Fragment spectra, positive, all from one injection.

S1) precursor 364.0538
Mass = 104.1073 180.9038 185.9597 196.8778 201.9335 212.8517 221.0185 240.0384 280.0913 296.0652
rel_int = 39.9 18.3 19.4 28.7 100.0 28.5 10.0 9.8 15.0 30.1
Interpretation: Tentative composition C9H21KNNaO8P+. This ion alone may not settle the call. Some main peaks are unassigned, so the spectrum may be mixed. Retention 18 s.

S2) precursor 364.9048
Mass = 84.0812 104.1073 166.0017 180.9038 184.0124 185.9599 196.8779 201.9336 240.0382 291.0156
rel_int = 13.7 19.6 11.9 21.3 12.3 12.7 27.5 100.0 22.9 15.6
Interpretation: Small ions: 104.1073 C5H14NO+, 84.0812 C5H10N+. Retention 20 s.

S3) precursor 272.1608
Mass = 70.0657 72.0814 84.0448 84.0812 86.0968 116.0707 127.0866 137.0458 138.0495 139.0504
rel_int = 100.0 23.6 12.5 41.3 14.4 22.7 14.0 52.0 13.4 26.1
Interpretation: Tentative composition C12H22N3O4+. Likely class: Carboxylic acids and derivatives. (p = 0.90). Retention 30 s.
Peaks: m/z 70.0657 C4H8N+; m/z 72.0814 C4H10N+; m/z 84.0448 C4H6NO+; m/z 84.0812 C5H10N+; m/z 86.0968 C5H12N+; m/z 116.0707 C5H10NO2+; m/z 127.0866 C6H11N2O+; m/z 139.0504 C6H7N2O2+

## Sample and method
Species: Mus musculus
Instrument: Q Exactive Plus
Study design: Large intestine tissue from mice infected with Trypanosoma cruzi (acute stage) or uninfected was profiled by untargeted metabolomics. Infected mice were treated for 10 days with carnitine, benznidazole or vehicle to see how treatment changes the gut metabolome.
Sample: treatment: benznidazole; time: 10 days of treatment; intestine segment position: C; material: large intestine tissue; health: acute Chagas disease (T. cruzi infected)
Data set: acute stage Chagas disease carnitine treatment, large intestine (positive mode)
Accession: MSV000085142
